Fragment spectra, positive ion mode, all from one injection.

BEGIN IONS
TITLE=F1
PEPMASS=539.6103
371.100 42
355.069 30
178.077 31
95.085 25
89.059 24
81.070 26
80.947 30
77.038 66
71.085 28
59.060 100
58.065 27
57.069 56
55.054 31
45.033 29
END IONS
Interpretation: Small ions: 81.070 C6H9+, 71.085 C5H11+, 59.060 C2H7N2+, 58.065 C3H8N+. Retention 1170 s.

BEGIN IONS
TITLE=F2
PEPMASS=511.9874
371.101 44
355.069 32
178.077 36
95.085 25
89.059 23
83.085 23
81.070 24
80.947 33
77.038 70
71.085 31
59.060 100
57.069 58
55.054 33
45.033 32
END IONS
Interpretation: Small ions: 83.085 C6H11+, 81.070 C6H9+, 71.085 C5H11+, 59.060 C2H7N2+. Retention 1171 s.

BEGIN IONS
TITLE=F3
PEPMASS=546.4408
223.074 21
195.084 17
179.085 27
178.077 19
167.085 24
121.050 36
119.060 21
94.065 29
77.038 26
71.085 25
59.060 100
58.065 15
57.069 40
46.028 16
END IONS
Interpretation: Small ions: 94.065 C6H8N+, 71.085 C5H11+, 59.060 C2H7N2+, 58.065 C3H8N+. Retention 1172 s.

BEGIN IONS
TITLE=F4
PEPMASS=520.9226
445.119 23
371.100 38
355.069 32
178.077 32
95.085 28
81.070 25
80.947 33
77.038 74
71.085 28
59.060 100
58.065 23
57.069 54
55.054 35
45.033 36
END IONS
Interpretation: Small ions: 81.070 C6H9+, 71.085 C5H11+, 58.065 C3H8N+. Retention 1172 s.

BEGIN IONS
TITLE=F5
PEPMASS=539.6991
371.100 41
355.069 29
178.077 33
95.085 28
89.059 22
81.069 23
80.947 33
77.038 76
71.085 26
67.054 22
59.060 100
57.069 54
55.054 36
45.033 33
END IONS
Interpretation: Small ions: 71.085 C5H11+, 59.060 C2H7N2+. Retention 1173 s.

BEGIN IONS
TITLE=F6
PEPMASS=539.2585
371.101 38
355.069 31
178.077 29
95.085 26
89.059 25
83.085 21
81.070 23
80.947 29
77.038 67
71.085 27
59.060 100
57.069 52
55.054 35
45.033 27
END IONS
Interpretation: Small ions: 89.059 C4H9O2+, 83.085 C6H11+, 81.070 C6H9+, 77.038 C6H5+, 71.085 C5H11+, 59.060 C2H7N2+. Retention 1174 s.

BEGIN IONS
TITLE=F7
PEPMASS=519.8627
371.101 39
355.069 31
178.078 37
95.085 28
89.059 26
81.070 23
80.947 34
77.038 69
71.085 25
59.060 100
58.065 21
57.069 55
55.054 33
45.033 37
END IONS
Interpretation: Small ions: 81.070 C6H9+, 77.038 C6H5+, 71.085 C5H11+, 59.060 C2H7N2+, 58.065 C3H8N+. Retention 1175 s.

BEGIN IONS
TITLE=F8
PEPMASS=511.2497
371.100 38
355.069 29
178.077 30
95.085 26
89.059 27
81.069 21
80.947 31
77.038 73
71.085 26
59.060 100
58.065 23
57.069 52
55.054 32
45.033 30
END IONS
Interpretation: Small ions: 89.059 C4H9O2+, 71.085 C5H11+, 59.060 C2H7N2+, 58.065 C3H8N+. Retention 1177 s.

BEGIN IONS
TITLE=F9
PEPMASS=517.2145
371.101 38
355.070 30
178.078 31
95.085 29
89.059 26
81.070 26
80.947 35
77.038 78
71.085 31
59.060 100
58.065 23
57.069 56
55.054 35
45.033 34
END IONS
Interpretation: Small ions: 89.059 C4H9O2+, 81.070 C6H9+, 71.085 C5H11+, 59.060 C2H7N2+. Retention 1178 s.

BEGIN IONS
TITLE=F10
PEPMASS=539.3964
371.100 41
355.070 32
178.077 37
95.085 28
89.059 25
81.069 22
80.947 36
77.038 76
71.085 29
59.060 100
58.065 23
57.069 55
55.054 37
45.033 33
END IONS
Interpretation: Small ions: 71.085 C5H11+, 59.060 C2H7N2+, 58.065 C3H8N+. Retention 1178 s.

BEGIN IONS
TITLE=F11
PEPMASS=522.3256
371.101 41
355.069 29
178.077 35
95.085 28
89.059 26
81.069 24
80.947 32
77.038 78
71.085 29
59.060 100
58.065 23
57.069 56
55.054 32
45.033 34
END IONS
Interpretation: Small ions: 77.038 C6H5+, 71.085 C5H11+, 58.065 C3H8N+. Retention 1179 s.

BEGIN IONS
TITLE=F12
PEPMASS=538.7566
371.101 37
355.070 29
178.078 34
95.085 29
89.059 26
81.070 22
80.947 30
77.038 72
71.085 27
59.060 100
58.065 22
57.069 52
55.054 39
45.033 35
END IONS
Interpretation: Small ions: 89.059 C4H9O2+, 81.070 C6H9+, 77.038 C6H5+, 71.085 C5H11+, 59.060 C2H7N2+, 58.065 C3H8N+. Retention 1180 s.

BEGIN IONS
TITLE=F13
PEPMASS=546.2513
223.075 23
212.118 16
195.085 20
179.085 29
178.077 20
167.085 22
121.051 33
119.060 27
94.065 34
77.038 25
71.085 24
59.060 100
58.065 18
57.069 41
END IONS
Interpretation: Small ions: 94.065 C6H8N+, 71.085 C5H11+, 58.065 C3H8N+. Retention 1181 s.

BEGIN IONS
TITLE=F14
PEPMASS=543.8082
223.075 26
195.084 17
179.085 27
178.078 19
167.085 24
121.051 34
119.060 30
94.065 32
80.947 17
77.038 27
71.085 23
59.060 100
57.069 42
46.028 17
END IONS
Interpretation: Small ions: 94.065 C6H8N+, 71.085 C5H11+, 59.060 C2H7N2+. Retention 1182 s.

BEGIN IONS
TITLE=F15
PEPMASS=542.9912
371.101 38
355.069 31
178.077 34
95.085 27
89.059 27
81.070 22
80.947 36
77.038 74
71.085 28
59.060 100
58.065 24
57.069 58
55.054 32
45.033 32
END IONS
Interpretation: Small ions: 89.059 C4H9O2+, 81.070 C6H9+, 77.038 C6H5+, 71.085 C5H11+, 59.060 C2H7N2+, 58.065 C3H8N+. Retention 1182 s.

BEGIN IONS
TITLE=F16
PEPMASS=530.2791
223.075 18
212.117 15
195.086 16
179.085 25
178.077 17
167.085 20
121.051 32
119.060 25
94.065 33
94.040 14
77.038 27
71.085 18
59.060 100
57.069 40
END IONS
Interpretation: Small ions: 94.065 C6H8N+, 94.040 C4H4N3+, 71.085 C5H11+, 59.060 C2H7N2+. Retention 1183 s.

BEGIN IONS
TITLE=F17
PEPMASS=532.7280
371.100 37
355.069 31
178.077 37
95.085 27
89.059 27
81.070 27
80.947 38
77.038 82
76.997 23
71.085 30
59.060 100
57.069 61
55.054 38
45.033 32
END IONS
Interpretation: Small ions: 81.070 C6H9+, 71.085 C5H11+, 59.060 C2H7N2+. Retention 1183 s.

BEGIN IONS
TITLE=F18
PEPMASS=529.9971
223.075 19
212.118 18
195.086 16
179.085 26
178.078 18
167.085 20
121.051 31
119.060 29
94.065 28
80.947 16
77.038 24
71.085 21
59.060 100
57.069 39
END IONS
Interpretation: Small ions: 94.065 C6H8N+, 59.060 C2H7N2+. Retention 1185 s.

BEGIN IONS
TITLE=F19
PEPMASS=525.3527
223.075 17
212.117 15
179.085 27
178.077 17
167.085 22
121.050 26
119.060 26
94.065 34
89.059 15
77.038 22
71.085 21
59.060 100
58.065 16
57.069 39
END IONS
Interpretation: Small ions: 94.065 C6H8N+, 77.038 C6H5+, 71.085 C5H11+, 59.060 C2H7N2+, 58.065 C3H8N+. Retention 1186 s.

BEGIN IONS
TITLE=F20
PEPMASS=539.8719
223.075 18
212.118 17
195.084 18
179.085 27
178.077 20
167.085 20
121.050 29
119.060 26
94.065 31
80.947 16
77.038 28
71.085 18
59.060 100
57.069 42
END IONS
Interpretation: Small ions: 94.065 C6H8N+, 77.038 C6H5+, 71.085 C5H11+, 59.060 C2H7N2+. Retention 1187 s.

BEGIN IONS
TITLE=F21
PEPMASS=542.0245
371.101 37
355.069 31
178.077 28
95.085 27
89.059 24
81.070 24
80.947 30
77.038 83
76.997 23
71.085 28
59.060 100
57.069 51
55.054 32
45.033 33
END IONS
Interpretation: Small ions: 89.059 C4H9O2+, 81.070 C6H9+, 71.085 C5H11+. Retention 1187 s.

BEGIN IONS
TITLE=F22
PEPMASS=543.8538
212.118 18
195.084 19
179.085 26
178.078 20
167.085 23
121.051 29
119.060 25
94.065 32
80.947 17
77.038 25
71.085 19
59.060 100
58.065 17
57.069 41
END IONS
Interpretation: Small ions: 94.065 C6H8N+, 71.085 C5H11+, 59.060 C2H7N2+, 58.065 C3H8N+. Retention 1187 s.

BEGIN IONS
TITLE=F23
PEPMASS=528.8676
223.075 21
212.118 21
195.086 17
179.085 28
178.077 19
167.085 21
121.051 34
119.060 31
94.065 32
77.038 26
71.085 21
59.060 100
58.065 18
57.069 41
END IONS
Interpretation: Small ions: 94.065 C6H8N+, 71.085 C5H11+, 59.060 C2H7N2+, 58.065 C3H8N+. Retention 1188 s.

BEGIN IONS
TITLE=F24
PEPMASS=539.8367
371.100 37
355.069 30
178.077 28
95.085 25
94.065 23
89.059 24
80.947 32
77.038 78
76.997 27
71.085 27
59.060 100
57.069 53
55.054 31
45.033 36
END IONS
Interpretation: Small ions: 94.065 C6H8N+, 71.085 C5H11+. Retention 1189 s.

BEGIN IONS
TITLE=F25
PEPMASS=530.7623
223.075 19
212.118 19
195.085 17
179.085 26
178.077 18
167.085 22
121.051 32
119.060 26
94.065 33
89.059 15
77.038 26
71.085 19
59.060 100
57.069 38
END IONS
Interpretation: Small ions: 94.065 C6H8N+, 89.059 C4H9O2+, 71.085 C5H11+, 59.060 C2H7N2+. Retention 1190 s.

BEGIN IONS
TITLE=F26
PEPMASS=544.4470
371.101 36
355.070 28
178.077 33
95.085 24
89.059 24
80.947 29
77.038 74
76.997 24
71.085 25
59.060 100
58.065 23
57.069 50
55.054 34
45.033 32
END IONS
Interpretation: Small ions: 71.085 C5H11+, 59.060 C2H7N2+, 58.065 C3H8N+. Retention 1190 s.

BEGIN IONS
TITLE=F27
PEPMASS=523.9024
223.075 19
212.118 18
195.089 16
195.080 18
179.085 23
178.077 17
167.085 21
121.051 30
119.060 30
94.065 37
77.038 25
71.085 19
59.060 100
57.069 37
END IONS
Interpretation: Small ions: 94.065 C6H8N+, 77.038 C6H5+, 71.085 C5H11+, 59.060 C2H7N2+. Retention 1191 s.

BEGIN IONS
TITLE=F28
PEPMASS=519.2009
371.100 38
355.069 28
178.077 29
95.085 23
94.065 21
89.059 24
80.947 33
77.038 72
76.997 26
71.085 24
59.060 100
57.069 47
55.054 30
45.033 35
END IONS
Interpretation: Small ions: 94.065 C6H8N+, 71.085 C5H11+, 59.060 C2H7N2+. Retention 1191 s.

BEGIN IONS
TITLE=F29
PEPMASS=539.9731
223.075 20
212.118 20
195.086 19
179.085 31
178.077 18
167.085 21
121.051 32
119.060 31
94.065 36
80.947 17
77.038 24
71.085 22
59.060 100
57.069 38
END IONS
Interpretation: Small ions: 119.060 C7H7N2+, 94.065 C6H8N+, 71.085 C5H11+, 59.060 C2H7N2+. Retention 1192 s.

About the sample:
Organism listed for the study: Water
Method: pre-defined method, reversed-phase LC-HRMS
Material: drinking water passive sampler extract
